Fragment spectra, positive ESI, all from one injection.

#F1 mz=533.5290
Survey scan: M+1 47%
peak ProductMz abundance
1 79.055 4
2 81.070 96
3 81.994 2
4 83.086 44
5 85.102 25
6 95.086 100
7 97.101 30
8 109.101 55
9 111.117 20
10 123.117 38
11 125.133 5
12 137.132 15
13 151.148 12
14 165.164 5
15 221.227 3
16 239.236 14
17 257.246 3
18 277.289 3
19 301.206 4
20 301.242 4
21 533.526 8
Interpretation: Likely formula C36H68O2 ([M+H]+, ion C36H69O2+). tR 1046 s. Energy setting: 25.
Possible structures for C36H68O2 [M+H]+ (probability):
[(10Z,13Z)-icosa-10,13-dienyl] hexadecanoate, CCCCCCC=CCC=CCCCCCCCCCOC(=O)CCCCCCCCCCCCCCC (30%)
Linoleyl stearate, CCCCCC=CCC=CCCCCCCCCOC(=O)CCCCCCCCCCCCCCCCC (3%)
not listed (67%)
Assigned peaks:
m/z 79.055 C6H7+
m/z 81.070 C6H9+
m/z 83.086 C6H11+
m/z 85.102 C6H13+
m/z 95.086 C7H11+
m/z 97.101 C7H13+
m/z 109.101 C8H13+
m/z 111.117 C8H15+
m/z 123.117 C9H15+
m/z 125.133 C9H17+
m/z 137.132 C10H17+
m/z 151.148 C11H19+
m/z 165.164 C12H21+
m/z 533.526 C36H69O2+ precursor

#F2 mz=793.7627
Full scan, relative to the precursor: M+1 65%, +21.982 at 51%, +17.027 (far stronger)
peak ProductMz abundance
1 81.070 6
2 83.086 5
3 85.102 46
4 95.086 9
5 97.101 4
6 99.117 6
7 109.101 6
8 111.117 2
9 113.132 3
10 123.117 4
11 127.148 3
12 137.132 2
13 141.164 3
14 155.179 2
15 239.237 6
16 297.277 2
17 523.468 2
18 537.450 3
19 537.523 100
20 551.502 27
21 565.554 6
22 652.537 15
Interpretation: Ion formula probably C51H101O5+. tR 1038 s. Energy setting: 25.
Assigned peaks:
m/z 81.070 C6H9+
m/z 83.086 C6H11+
m/z 85.102 C6H13+
m/z 95.086 C7H11+
m/z 97.101 C7H13+
m/z 99.117 C7H15+
m/z 109.101 C8H13+
m/z 123.117 C9H15+
m/z 239.237 C16H31O+
m/z 537.523 C35H69O3+
m/z 551.502 C35H67O4+
m/z 565.554 C37H73O3+

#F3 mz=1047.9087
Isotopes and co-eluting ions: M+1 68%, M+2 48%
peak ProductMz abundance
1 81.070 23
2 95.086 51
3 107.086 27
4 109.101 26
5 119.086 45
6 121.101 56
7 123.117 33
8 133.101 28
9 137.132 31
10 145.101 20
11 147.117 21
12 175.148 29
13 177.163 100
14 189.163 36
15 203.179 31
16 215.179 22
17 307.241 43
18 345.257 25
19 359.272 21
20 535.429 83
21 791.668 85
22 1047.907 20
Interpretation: Small ions: 147.117 C11H15+, 145.101 C11H13+, 137.132 C10H17+, 133.101 C10H13+, 123.117 C9H15+, 121.101 C9H13+, 119.086 C9H11+, 109.101 C8H13+, 107.086 C8H11+, 95.086 C7H11+, 81.070 C6H9+. No formula scored well. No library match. tR 1039 s. Energy setting: 25.

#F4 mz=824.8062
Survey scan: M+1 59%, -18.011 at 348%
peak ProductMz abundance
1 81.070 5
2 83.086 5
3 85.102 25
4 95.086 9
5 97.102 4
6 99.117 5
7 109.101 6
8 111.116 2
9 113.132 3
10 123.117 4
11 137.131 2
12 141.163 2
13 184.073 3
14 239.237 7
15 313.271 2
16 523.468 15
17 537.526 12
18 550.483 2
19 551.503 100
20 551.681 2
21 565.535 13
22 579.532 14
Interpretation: Ion formula probably C52H106NO5+. Much of the strong signal is not assigned to this ion. tR 1045 s. Energy setting: 25.

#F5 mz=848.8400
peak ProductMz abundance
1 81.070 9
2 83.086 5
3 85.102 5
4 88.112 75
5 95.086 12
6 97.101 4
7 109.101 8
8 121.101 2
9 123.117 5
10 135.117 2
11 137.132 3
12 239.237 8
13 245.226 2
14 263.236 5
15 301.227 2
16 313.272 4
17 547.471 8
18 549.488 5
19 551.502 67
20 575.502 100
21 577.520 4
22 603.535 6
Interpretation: Small ions: 123.117 C9H15+, 109.101 C8H13+, 95.086 C7H11+, 88.112 C5H14N+, 83.086 C6H11+, 81.070 C6H9+. No formula scored well. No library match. The spectrum may be mixed. tR 1014 s. Energy setting: 25.

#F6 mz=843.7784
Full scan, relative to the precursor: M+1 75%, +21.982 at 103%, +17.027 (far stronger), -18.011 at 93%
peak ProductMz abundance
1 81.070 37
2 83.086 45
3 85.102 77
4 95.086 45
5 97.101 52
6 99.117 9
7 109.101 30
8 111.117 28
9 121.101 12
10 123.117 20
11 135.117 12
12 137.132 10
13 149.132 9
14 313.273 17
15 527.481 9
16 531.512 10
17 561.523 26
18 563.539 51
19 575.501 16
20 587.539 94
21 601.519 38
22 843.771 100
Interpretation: Small ions: 149.132 C11H17+, 137.132 C10H17+, 135.117 C10H15+, 123.117 C9H15+, 121.101 C9H13+, 111.117 C8H15+, 109.101 C8H13+, 99.117 C7H15+, 97.101 C7H13+, 95.086 C7H11+, 85.102 C6H13+, 83.086 C6H11+, 81.070 C6H9+. No formula scored well. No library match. tR 1023 s. Energy setting: 25.

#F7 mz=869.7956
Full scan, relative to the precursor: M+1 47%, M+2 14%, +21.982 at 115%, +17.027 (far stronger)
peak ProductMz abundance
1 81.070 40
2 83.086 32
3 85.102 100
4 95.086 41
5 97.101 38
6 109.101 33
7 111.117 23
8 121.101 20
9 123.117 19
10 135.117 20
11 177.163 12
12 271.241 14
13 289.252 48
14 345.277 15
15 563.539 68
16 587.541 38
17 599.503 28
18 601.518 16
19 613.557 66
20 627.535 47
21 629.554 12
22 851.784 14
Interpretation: Ion formula probably C57H105O5+. This ion alone may not settle the call. tR 1025 s. Energy setting: 25.
Assigned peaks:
m/z 81.070 C6H9+
m/z 83.086 C6H11+
m/z 85.102 C6H13+
m/z 95.086 C7H11+
m/z 97.101 C7H13+
m/z 109.101 C8H13+
m/z 111.117 C8H15+
m/z 121.101 C9H13+
m/z 123.117 C9H15+
m/z 135.117 C10H15+
m/z 177.163 C13H21+
m/z 289.252 C20H33O+
m/z 563.539 C37H71O3+
m/z 587.541 C39H71O3+
m/z 599.503 C39H67O4+
m/z 601.518 C39H69O4+
m/z 613.557 C41H73O3+
m/z 627.535 C41H71O4+
m/z 629.554 C41H73O4+
m/z 851.784 C57H103O4+ (H2O lost)

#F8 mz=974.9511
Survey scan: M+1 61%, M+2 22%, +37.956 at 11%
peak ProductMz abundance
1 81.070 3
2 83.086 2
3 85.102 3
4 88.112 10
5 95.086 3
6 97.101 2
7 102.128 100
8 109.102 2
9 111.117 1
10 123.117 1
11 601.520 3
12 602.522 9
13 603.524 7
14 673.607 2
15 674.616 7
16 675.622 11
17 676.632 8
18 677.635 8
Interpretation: Small ions: 102.128 C6H16N+, 88.112 C5H14N+. No formula scored well. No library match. tR 1052 s. Energy setting: 25.

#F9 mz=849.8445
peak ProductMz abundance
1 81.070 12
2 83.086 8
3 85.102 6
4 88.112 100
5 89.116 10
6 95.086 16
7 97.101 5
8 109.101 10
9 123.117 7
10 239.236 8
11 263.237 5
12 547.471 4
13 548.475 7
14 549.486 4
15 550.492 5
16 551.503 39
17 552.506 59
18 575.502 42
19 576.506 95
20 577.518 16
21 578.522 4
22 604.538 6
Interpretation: Small ions: 123.117 C9H15+, 109.101 C8H13+, 97.101 C7H13+, 95.086 C7H11+, 88.112 C5H14N+, 85.102 C6H13+, 83.086 C6H11+, 81.070 C6H9+. No formula scored well. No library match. The spectrum may be mixed. tR 1014 s. Energy setting: 25.

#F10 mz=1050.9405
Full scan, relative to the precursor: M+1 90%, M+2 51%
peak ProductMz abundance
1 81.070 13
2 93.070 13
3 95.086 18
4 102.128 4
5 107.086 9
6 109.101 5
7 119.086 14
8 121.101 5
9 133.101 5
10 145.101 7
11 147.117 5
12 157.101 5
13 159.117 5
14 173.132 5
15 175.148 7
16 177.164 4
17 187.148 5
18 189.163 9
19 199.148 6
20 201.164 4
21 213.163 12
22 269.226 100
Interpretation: Ion formula probably C68H124NO6+. tR 1032 s. Energy setting: 25.
Assigned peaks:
m/z 81.070 C6H9+
m/z 93.070 C7H9+
m/z 95.086 C7H11+
m/z 107.086 C8H11+
m/z 109.101 C8H13+
m/z 119.086 C9H11+
m/z 121.101 C9H13+
m/z 133.101 C10H13+
m/z 145.101 C11H13+
m/z 147.117 C11H15+
m/z 157.101 C12H13+
m/z 159.117 C12H15+
m/z 173.132 C13H17+
m/z 175.148 C13H19+
m/z 177.164 C13H21+
m/z 187.148 C14H19+
m/z 189.163 C14H21+
m/z 199.148 C15H19+
m/z 213.163 C16H21+
m/z 269.226 C20H29+

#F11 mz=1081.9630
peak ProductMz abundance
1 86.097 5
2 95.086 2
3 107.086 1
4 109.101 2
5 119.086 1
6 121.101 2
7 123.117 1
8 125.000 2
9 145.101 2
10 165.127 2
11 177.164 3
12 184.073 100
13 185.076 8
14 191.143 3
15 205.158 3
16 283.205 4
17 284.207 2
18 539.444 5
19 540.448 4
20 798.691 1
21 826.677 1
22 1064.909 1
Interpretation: Ion formula probably C65H130N2O7P+. tR 1019 s. Energy setting: 25.
Assigned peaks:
m/z 86.097 C5H12N+
m/z 184.073 C5H15NO4P+

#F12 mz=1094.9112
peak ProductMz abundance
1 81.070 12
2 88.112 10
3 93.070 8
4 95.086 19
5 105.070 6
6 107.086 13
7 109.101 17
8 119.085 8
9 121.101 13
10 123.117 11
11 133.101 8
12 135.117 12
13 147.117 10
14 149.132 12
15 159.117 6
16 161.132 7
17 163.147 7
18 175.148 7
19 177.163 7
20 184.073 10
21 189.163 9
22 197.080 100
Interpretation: Small ions: 159.117 C12H15+, 149.132 C11H17+, 147.117 C11H15+, 135.117 C10H15+, 133.101 C10H13+, 123.117 C9H15+, 121.101 C9H13+, 119.085 C9H11+, 109.101 C8H13+, 107.086 C8H11+, 105.070 C8H9+, 95.086 C7H11+, 93.070 C7H9+, 88.112 C5H14N+, 81.070 C6H9+. No formula scored well. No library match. tR 1017 s. Energy setting: 25.

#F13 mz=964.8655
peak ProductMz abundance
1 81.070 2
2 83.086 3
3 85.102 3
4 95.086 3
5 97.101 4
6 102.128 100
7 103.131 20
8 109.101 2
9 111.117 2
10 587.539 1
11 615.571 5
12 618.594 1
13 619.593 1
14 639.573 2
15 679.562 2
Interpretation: Ion formula probably C63H114NO5+. This ion alone may not settle the call. The spectrum may be mixed. tR 1028 s. Energy setting: 25.
Assigned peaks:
m/z 102.128 C6H16N+
m/z 615.571 C41H75O3+

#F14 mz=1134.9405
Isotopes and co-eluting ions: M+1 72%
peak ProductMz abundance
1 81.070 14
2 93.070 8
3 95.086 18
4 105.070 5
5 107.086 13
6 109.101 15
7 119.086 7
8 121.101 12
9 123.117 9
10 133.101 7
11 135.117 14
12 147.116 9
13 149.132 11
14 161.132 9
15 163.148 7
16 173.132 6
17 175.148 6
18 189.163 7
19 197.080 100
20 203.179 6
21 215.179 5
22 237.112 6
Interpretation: Small ions: 173.132 C13H17+, 163.148 C12H19+, 161.132 C12H17+, 149.132 C11H17+, 147.116 C11H15+, 135.117 C10H15+, 133.101 C10H13+, 123.117 C9H15+, 121.101 C9H13+, 119.086 C9H11+, 109.101 C8H13+, 107.086 C8H11+, 105.070 C8H9+, 95.086 C7H11+, 93.070 C7H9+, 81.070 C6H9+. No formula scored well. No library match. tR 1022 s. Energy setting: 25.

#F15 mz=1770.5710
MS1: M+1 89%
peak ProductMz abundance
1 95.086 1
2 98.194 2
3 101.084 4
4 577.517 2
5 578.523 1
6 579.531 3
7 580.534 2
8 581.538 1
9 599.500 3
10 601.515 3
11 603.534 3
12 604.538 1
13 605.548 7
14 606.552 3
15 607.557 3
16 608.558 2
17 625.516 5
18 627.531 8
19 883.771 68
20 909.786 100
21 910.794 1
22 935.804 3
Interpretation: Ion formula probably C114H209O12+. This ion alone may not settle the call. Much of the strong signal is not assigned to this ion. tR 1029 s. Energy setting: 25.

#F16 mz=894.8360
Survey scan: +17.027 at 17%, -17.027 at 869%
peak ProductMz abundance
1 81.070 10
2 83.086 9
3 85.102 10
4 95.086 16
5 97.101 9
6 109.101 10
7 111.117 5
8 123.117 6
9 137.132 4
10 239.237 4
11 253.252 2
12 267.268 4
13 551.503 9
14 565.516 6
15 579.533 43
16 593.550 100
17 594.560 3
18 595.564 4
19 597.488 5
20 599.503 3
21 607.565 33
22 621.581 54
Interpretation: Ion formula probably C56H110NO6+. tR 1052 s. Energy setting: 25.

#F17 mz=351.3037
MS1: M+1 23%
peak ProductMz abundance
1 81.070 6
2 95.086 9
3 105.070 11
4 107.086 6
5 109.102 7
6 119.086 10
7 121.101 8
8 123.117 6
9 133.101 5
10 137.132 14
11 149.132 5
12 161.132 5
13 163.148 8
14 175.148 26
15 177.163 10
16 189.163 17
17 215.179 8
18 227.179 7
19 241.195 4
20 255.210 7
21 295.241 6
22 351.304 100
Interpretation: Mass differences fit C4H8 to 295.241. Candidate ion formulas, none certain: C26H39+ (score 0.89, explains 95%). Under C26H39+: assigned ions: 295.241 C22H31+, 255.210 C19H27+, 241.195 C18H25+, 227.179 C17H23+, 215.179 C16H23+, 189.163 C14H21+, 177.163 C13H21+, 175.148 C13H19+, 163.148 C12H19+, 161.132 C12H17+, 149.132 C11H17+, 137.132 C10H17+, 133.101 C10H13+, 123.117 C9H15+, 121.101 C9H13+, 119.086 C9H11+, 109.102 C8H13+, 107.086 C8H11+, 105.070 C8H9+, 95.086 C7H11+, 81.070 C6H9+. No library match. tR 1044 s. Energy setting: 25.

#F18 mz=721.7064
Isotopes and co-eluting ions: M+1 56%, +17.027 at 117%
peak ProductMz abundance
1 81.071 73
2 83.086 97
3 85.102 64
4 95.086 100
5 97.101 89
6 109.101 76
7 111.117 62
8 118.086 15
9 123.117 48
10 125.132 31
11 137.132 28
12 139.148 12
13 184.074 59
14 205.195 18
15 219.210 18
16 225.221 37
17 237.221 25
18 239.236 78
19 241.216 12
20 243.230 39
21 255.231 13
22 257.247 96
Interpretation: Small ions: 139.148 C10H19+, 137.132 C10H17+, 125.132 C9H17+, 123.117 C9H15+, 118.086 C5H12NO2+, 111.117 C8H15+, 109.101 C8H13+, 97.101 C7H13+, 95.086 C7H11+, 85.102 C6H13+, 83.086 C6H11+, 81.071 C6H9+. No formula scored well. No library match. tR 1007 s. Energy setting: 25.

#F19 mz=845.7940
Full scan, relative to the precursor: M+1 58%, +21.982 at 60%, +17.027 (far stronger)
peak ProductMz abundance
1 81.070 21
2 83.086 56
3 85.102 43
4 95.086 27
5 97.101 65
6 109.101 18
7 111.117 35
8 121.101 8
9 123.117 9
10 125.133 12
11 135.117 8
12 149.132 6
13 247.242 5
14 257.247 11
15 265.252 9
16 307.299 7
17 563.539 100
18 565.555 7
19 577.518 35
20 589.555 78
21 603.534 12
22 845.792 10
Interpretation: Likely formula C55H104O5 ([M+H]+, ion C55H105O5+). tR 1037 s. Energy setting: 25.
Assigned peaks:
m/z 81.070 C6H9+
m/z 83.086 C6H11+
m/z 85.102 C6H13+
m/z 95.086 C7H11+
m/z 97.101 C7H13+
m/z 109.101 C8H13+
m/z 111.117 C8H15+
m/z 121.101 C9H13+
m/z 123.117 C9H15+
m/z 125.133 C9H17+
m/z 135.117 C10H15+
m/z 149.132 C11H17+
m/z 247.242 C18H31+
m/z 265.252 C18H33O+
m/z 307.299 C21H39O+
m/z 563.539 C37H71O3+
m/z 565.555 C37H73O3+
m/z 577.518 C37H69O4+
m/z 589.555 C39H73O3+
m/z 603.534 C39H71O4+
m/z 845.792 C55H105O5+ precursor

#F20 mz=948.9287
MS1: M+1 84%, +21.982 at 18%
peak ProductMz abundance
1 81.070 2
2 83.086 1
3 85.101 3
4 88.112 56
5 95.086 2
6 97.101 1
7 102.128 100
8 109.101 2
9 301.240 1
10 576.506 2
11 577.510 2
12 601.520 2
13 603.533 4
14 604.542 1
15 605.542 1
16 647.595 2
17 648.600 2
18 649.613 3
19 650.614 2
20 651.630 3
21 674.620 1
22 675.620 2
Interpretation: Small ions: 102.128 C6H16N+, 88.112 C5H14N+. No formula scored well. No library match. tR 1052 s. Energy setting: 25.

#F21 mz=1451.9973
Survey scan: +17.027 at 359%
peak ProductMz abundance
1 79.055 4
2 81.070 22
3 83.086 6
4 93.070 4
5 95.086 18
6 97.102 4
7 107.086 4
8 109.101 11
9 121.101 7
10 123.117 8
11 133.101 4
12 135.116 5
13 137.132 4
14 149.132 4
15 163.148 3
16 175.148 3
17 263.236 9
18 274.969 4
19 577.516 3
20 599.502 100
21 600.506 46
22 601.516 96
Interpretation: The ion is C81H145O17P2+. Much of the strong signal is not assigned to this ion. tR 1010 s. Energy setting: 25.

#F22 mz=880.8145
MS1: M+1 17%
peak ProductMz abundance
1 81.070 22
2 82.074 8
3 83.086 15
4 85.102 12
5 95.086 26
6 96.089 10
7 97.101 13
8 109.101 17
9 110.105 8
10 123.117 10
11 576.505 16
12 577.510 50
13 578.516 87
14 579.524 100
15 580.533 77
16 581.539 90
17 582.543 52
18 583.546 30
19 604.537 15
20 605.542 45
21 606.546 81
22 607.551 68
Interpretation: Small ions: 123.117 C9H15+, 109.101 C8H13+, 97.101 C7H13+, 95.086 C7H11+, 85.102 C6H13+, 83.086 C6H11+, 81.070 C6H9+. No formula scored well. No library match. tR 1015 s. Energy setting: 25.

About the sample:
Organism or sample type: Mus musculus
Acquired on: Thermo Q Exactive Plus Orbitrap
Sample metadata: genotype: wild type; material: liver; method: positive mode, reversed phase C18; treatment: 24 h fasting then N-acetylcysteine; time: 3 h NAC; chromatography: Reversed phase; ACQUITY UPLC CSH C18 (100 x 2.1mm,1.7um)
Dataset: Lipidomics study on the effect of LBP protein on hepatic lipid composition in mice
